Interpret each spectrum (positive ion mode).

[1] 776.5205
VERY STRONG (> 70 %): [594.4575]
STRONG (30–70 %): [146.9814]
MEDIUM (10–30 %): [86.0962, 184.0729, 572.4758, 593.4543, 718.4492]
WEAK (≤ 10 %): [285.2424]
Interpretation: Ion formula probably C42H76NNaO8P+. Observed at 1347 s.

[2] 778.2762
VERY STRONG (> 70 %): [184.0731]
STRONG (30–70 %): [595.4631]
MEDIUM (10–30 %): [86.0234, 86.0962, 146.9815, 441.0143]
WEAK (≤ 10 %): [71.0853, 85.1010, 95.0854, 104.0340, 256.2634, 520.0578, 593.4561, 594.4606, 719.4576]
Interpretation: Low-mass fragments fit 104.0340 C3H6NO3+, 86.0962 C5H12N+, 86.0234 C3H4NO2+, 85.1010 C6H13+. Observed at 1347 s.

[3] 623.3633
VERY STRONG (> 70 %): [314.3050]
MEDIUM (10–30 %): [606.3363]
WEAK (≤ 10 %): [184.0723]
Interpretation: Ranked ion formulas (unconfirmed): C31H51N4O9+ 0.28. Losses from the precursor: NH3 to 606.3363. Observed at 1347 s.

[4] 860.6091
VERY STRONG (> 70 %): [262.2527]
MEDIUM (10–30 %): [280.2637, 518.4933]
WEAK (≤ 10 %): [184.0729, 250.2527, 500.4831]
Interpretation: Tentatively the lipid Hex2Cer 34:2;O2 (C46H85NO13, [M+H]+). Estimated probability 0.76. Observed at 1348 s.
Annotated peaks: m/z 250.2527 C17H32N+ | m/z 262.2527 C18H32N+ | m/z 280.2637 C18H34NO+ | m/z 500.4831 C34H62NO+ | m/z 518.4933 C34H64NO2+

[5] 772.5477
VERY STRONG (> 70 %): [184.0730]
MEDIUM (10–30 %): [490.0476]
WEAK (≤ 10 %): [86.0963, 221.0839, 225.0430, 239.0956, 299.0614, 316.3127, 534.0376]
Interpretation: Tentatively the lipid PC 34:3;O (C42H78NO9P, [M+H]+). Estimated probability 0.65. Observed at 1349 s.
Annotated peaks: m/z 86.0963 C5H12N+ | m/z 184.0730 C5H15NO4P+

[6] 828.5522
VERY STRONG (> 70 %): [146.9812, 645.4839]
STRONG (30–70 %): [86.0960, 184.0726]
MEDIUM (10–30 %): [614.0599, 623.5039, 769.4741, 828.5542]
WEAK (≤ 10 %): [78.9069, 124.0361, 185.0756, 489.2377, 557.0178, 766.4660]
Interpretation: Ion formula probably C46H80NNaO8P+. Likely class: Glycerophospholipids. Estimated probability 0.63. Observed at 1350 s.
Annotated peaks: m/z 86.0960 C5H12N+ | m/z 146.9812 C2H5NaO4P+ | m/z 769.4741 C43H71NaO8P+ | m/z 828.5542 precursor

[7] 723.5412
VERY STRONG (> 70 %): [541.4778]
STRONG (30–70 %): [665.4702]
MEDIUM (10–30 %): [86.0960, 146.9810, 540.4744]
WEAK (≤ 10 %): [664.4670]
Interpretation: Ion formula C39H77N2NaO6P+; adduct and structure open. Observed at 1351 s.

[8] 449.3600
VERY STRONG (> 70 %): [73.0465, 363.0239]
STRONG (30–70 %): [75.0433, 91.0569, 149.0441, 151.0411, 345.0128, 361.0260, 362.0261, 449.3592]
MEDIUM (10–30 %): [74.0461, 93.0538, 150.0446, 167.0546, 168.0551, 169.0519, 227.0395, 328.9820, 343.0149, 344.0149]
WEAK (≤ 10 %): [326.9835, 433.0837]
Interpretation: Ion formula C26H50NaO4+; adduct and structure open. Another ion of the same compound would help confirm this. Much of the strong signal is not assigned to this ion. Observed at 1352 s.

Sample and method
Source: Homo sapiens
MS platform: Orbitrap Eclipse
Material: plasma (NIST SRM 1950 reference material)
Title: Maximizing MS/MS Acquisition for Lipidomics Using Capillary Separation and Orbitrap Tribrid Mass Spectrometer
Keywords: lipidomics, nanoLC, tribrid instrument
Accession: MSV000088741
